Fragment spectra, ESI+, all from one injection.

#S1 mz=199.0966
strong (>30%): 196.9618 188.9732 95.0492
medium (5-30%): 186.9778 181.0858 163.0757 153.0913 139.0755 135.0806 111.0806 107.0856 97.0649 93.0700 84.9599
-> Main product ions: 135.0806 C9H11O+, 95.0492 C6H7O+. The ion is C10H15O4+. (p = 1.00). Observed at 0.5 min.

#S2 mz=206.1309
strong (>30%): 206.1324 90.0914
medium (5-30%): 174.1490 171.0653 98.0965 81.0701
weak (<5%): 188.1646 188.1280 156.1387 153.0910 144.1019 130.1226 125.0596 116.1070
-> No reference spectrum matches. Formula: undetermined. Low-mass fragments fit 98.0965 C6H12N+, 90.0914 C4H12NO+, 81.0701 C6H9+. Observed at 0.7 min.

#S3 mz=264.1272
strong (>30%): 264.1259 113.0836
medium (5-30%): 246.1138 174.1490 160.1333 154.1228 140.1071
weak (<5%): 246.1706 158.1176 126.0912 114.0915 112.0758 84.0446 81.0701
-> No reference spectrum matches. Tentative formulas, best first: C11H22NO4S+ (86% of fragment height). Top candidate: [M+H]+ of C11H21NO4S. Assuming C11H22NO4S+: assigned ions: 174.1490 C9H20NO2+, 160.1333 C8H18NO2+, 158.1176 C8H16NO2+, 154.1228 C9H16NO+, 140.1071 C8H14NO+, 81.0701 C6H9+. Observed at 1.0 min.

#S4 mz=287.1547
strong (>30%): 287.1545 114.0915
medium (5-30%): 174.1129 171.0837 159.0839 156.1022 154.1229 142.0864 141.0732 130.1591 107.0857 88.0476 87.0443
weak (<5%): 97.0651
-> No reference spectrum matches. Formula: undetermined. Low-mass fragments fit 130.1591 C8H20N+, 114.0915 C6H12NO+, 87.0443 C4H7O2+. Observed at 2.8 min.

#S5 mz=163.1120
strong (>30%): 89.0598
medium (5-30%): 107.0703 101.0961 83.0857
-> Tentative composition C11H15O+. This scan alone may not settle the call. Some main peaks are unassigned, so the spectrum may be mixed. Observed at 5.0 min.

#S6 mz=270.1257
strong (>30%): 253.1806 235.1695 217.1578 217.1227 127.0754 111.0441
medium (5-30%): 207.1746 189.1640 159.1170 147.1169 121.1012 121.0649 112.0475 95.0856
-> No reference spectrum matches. Formula: undetermined. Low-mass fragments fit 127.0754 C7H11O2+, 121.0649 C8H9O+, 111.0441 C6H7O2+. Observed at 8.8 min.

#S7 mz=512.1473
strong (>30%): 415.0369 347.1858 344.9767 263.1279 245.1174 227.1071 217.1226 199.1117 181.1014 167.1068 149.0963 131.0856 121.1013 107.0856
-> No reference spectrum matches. Tentative formulas, best first: C26H27NO8P+ (84% of fragment height). Low-mass fragments fit 149.0963 C10H13O+, 131.0856 C10H11+, 107.0856 C8H11+. Observed at 9.7 min.

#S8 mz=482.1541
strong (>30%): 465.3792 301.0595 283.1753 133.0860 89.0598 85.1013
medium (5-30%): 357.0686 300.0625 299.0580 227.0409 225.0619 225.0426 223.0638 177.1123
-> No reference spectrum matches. Formula: undetermined. Low-mass fragments fit 89.0598 C4H9O2+, 85.1013 C6H13+. Observed at 11.0 min.

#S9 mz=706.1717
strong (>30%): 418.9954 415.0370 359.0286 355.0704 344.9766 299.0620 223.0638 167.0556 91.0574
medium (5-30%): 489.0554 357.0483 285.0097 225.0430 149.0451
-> Likely siloxane background ion. (p = 0.95). Observed at 11.0 min.

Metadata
Source given for the study: environmental samples
Acquired on: Q Exactive
Study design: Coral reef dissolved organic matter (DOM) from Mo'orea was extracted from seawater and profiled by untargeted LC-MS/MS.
Material: seawater DOM (PPL extract)
Setting: coral reef, Mo'orea
Method: Q Exactive LC-MS/MS, PPL extract
Study: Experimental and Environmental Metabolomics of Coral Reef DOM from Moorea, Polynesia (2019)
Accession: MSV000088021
